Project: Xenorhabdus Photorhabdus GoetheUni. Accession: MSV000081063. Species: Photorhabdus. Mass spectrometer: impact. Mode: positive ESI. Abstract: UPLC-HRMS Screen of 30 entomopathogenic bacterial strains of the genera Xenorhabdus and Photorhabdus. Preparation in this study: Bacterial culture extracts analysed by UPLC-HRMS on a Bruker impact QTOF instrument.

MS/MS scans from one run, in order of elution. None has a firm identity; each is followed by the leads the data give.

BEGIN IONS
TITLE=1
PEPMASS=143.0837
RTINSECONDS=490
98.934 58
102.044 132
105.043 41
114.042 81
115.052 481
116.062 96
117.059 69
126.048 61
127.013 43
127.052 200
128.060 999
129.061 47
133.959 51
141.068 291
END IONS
Mass differences fit C2H4 to 115.052. Formula candidates: C11H11+ (score 0.81, explains 54%). Assuming C11H11+: assigned ions: 127.052 C10H7+, 115.052 C9H7+. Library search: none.

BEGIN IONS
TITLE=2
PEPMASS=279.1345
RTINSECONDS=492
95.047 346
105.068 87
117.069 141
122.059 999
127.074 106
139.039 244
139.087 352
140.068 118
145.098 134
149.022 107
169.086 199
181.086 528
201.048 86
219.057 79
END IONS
Small ions: 139.087 C7H11N2O+. Formula candidates: C14H19N2O4+ (score 0.13, explains 86%). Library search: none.

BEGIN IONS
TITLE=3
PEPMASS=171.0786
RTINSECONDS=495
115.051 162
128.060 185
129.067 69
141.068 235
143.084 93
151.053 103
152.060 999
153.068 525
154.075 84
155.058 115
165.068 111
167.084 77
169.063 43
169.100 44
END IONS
Best ion formula, uncertain: C12H11O+. The call may need more than this one scan.
Peak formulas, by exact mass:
  153.068 = C12H9+ (loss of H2O)
  143.084 = C11H11+ (loss of CO)
  141.068 = C11H9+ (loss of CH2O)

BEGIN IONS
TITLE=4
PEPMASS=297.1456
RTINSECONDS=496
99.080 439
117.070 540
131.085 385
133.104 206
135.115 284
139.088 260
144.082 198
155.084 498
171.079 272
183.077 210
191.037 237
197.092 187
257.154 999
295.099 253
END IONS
Formula: undetermined. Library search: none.

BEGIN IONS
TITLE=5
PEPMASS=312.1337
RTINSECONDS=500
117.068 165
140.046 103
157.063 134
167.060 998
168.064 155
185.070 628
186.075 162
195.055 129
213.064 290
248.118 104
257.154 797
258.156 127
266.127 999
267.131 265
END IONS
[M+H]+ of C17H17N3O3; best candidate, uncertain: CC(C)C(NC(=O)c1cc2c(cn1)[nH]c1ccccc12)C(=O)O.
Ranked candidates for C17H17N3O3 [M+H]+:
  0.53 CC(C)C(NC(=O)c1cc2c(cn1)[nH]c1ccccc12)C(=O)O
  0.05 CC(C)C(NC(=O)c1nccc2c1[nH]c1ccccc12)C(=O)O (in silico)
  0.42 other
Peak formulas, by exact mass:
  266.127 = C16H16N3O+ (loss of CH2O2)
  248.118 = C16H14N3+ (loss of CH2O2 + H2O)
  213.064 = C12H9N2O2+ (loss of C5H9NO)
  195.055 = C12H7N2O+
  185.070 = C11H9N2O+
  167.060 = C11H7N2+
  157.063 = C11H9O+
  117.068 = C9H9+

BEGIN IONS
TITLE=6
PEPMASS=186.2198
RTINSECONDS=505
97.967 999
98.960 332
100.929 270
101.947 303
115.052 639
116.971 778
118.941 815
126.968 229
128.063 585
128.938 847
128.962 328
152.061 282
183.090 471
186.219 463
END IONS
Best ion formula, uncertain: C12H28N+. A better scan would help confirm this. Some main peaks are unassigned, so the spectrum may be mixed.

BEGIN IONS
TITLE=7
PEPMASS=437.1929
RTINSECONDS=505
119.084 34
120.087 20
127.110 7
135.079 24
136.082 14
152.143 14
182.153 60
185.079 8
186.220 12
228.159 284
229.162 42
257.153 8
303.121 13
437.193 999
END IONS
Best ion formula, uncertain: C24H30NaO6+. This ion alone may not settle the call.

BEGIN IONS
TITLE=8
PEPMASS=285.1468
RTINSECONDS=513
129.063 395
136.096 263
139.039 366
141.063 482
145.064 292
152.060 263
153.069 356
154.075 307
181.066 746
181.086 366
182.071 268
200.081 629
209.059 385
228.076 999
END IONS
Best ion formula, uncertain: C18H21O3+.
Peak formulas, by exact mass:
  181.086 = C10H13O3+
  153.069 = C12H9+
  145.064 = C10H9O+
  139.039 = C7H7O3+

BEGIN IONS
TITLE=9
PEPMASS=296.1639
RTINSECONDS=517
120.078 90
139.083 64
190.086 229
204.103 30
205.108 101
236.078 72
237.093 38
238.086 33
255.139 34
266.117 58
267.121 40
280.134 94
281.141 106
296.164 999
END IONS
Best ion formula, uncertain: C19H22NO2+.
Ranked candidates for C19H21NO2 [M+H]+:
  0.14 6,7-dimethoxy-1-(2-phenylethyl)-3,4-dihydroisoquinoline, COc1cc2c(cc1OC)C(CCc1ccccc1)=NCC2
  0.86 other
Peak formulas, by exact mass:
  296.164 = C19H22NO2+ precursor
  266.117 = C17H16NO2+ (loss of C2H6)
  238.086 = C15H12NO2+ (loss of C4H10)
  190.086 = C11H12NO2+
  120.078 = C8H10N+

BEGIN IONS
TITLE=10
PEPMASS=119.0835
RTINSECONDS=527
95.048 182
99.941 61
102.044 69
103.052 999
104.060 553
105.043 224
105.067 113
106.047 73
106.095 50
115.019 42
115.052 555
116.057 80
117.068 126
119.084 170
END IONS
Best ion formula, uncertain: C9H11+.
Peak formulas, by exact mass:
  119.084 = C9H11+ precursor
  103.052 = C8H7+ (loss of CH4)

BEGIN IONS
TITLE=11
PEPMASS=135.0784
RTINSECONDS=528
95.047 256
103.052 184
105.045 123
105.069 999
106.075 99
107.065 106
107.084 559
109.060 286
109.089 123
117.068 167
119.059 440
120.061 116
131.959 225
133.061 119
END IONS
Best ion formula, uncertain: C9H11O+.
Peak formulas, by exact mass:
  117.068 = C9H9+ (loss of H2O)
  107.084 = C8H11+ (loss of CO)
  105.069 = C8H9+ (loss of CH2O)
  103.052 = C8H7+ (loss of CH4O)
  95.047 = C6H7O+ (loss of C3H4)

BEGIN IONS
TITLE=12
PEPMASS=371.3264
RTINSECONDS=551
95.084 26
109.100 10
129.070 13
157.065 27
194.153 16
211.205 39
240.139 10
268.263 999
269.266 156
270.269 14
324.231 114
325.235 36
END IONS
Best ion formula, uncertain: C21H43N2O3+.
Peak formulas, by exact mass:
  268.263 = C17H34NO+

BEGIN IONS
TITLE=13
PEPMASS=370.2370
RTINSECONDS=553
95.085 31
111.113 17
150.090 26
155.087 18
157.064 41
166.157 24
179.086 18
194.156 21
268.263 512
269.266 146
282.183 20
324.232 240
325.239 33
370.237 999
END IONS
Mass differences fit CH2O2 to 324.232. Formula candidates: C20H36NO3S+ (score 0.27, explains 71%). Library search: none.

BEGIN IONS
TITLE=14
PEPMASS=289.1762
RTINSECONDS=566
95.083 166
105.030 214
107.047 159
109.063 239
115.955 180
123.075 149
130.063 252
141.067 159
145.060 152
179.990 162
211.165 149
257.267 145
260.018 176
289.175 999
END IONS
Ion formula C16H26NaO3+; adduct and structure open. This ion alone may not settle the call. Some main peaks are unassigned, so the spectrum may be mixed.

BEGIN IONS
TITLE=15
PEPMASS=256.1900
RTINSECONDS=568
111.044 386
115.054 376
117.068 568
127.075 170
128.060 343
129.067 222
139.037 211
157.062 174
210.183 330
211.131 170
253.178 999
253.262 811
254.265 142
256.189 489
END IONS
Best ion formula, uncertain: C14H26NO3+.

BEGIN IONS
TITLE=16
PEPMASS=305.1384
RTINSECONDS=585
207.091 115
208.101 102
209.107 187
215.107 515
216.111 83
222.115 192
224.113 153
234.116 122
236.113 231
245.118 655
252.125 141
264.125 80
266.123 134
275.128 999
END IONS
Reads as calcium adduct ion (CaC12H24N3O2Na+).

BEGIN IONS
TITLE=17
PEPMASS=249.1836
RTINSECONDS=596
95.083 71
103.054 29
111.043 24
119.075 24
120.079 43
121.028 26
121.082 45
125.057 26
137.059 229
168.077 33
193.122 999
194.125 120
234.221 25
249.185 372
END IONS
[M+H]+ of C16H24O2, probably 3',5'-Bis(tert-butyl)-4'-hydroxyacetophenone, CC(=O)c1cc(C(C)(C)C)c(O)c(C(C)(C)C)c1.
Ranked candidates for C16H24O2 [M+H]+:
  0.82 3',5'-Bis(tert-butyl)-4'-hydroxyacetophenone, CC(=O)c1cc(C(C)(C)C)c(O)c(C(C)(C)C)c1
  0.04 1-(3,5-dibutyl-4-hydroxyphenyl)ethanone, CCCCc1cc(C(C)=O)cc(CCCC)c1O
  0.14 other
Peak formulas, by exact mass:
  249.185 = C16H25O2+ precursor
  193.122 = C12H17O2+ (loss of C4H8)
  137.059 = C8H9O2+
  95.083 = C7H11+

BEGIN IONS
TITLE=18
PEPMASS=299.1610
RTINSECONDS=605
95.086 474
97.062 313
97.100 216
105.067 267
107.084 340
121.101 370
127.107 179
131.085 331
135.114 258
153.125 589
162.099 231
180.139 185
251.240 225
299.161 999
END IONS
Small ions: 121.101 C9H13+, 97.100 C7H13+, 95.086 C7H11+. Formula candidates: C19H23O3+ (score 0.37, explains 62%). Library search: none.

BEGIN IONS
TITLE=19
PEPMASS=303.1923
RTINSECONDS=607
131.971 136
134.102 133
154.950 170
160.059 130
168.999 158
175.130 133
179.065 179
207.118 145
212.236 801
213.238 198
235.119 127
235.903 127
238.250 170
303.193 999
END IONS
Ion formula C17H28NaO3+; adduct and structure open. This ion alone may not settle the call. Some main peaks are unassigned, so the spectrum may be mixed.

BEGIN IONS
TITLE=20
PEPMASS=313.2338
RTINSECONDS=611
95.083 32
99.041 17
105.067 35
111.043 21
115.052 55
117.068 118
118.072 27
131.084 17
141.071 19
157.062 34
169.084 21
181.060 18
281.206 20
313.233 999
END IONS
Mass differences fit CH4O to 281.206. Formula candidates: C18H33O4+ (score 0.27, explains 78%). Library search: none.

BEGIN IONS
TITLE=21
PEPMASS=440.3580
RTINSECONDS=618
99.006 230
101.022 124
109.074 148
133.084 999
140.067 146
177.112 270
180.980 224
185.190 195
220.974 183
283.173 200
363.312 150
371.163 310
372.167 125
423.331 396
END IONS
C22H50NO7+; most likely C22H46O7 as [M+NH4]+. No structure assigned. A better scan would help confirm this.
Ranked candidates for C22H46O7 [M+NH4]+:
  0.21 CCCCCCCCCCOCCOCCOCCOCCOCCOCCO
  0.79 other
Peak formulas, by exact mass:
  423.331 = C22H47O7+ (loss of NH3)
  283.173 = C12H27O7+
  185.190 = C12H25O+
  177.112 = C8H17O4+
  133.084 = C6H13O3+
  101.022 = C4H5O3+
  99.006 = C4H3O3+

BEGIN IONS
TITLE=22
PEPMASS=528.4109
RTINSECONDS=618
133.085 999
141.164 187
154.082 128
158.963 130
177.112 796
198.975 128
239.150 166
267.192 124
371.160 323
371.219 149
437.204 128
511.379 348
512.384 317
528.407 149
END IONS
[M+NH4]+ of C26H54O9; a weak lead is CCCCCCCCCCOCCOCCOCCOCCOCCOCCOCCOCCO or something close to it.
Ranked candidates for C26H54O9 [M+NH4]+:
  0.68 CCCCCCCCCCOCCOCCOCCOCCOCCOCCOCCOCCO
  0.32 other
Peak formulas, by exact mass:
  528.407 = C26H58NO9+ precursor
  511.379 = C26H55O9+ (loss of NH3)
  267.192 = C16H27O3+
  177.112 = C8H17O4+
  141.164 = C10H21+
  133.085 = C6H13O3+

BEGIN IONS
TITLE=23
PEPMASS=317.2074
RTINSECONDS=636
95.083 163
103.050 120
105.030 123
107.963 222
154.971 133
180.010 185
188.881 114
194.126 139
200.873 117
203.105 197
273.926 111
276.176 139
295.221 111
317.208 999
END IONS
Best ion formula, uncertain: C18H30NaO3+. This ion alone may not settle the call.

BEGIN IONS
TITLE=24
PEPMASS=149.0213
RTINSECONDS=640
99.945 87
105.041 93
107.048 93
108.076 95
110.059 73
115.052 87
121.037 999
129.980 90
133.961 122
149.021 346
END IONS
Best ion formula, uncertain: C8H5O3+. A better scan would help confirm this. Some main peaks are unassigned, so the spectrum may be mixed.

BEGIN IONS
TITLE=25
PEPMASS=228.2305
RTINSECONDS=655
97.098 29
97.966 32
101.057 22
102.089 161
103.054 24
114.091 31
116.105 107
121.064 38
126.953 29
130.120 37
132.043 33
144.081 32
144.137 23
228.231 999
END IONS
C14H30NO+; most likely C14H29NO as [M+H]+. No structure assigned.

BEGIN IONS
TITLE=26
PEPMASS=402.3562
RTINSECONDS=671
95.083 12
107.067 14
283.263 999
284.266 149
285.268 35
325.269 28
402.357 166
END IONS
[M]+ of C23H48NO4; probably 2-hexadecanoyloxyethyl-bis(2-hydroxyethyl)-methylazanium, CCCCCCCCCCCCCCCC(=O)OCC[N+](C)(CCO)CCO or a near isomer.
Ranked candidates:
  0.70 2-hexadecanoyloxyethyl-bis(2-hydroxyethyl)-methylazanium, CCCCCCCCCCCCCCCC(=O)OCC[N+](C)(CCO)CCO as [M]+
  0.05 2-[2-[2-(methylamino)ethoxy]ethoxy]ethyl hexadecanoate, CCCCCCCCCCCCCCCC(=O)OCCOCCOCCNC as [M+H]+
  0.25 other
Peak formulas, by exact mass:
  402.357 = C23H48NO4+ precursor
  283.263 = C18H35O2+

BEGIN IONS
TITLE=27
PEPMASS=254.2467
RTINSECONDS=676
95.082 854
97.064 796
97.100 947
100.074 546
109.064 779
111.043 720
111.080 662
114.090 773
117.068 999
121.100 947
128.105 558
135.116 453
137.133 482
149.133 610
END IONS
Best ion formula, uncertain: C16H32NO+.

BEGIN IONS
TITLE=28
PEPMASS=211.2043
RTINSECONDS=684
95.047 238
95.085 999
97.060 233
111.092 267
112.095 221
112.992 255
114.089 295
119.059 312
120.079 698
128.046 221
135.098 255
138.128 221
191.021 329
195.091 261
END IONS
Small ions: 138.128 C9H16N+. Formula: undetermined. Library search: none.

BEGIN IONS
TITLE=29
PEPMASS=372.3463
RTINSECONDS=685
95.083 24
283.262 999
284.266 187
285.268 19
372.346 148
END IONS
[M]+ of C22H46NO3; a weak lead is 2-hexadecanoyloxyethyl-(2-hydroxyethyl)-dimethylazanium, CCCCCCCCCCCCCCCC(=O)OCC[N+](C)(C)CCO or something close to it. Class: Organonitrogen compounds.
Ranked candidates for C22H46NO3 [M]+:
  0.63 2-hexadecanoyloxyethyl-(2-hydroxyethyl)-dimethylazanium, CCCCCCCCCCCCCCCC(=O)OCC[N+](C)(C)CCO
  0.37 other
Peak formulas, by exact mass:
  372.346 = C22H46NO3+ precursor
  283.262 = C18H35O2+ (loss of C4H11NO)
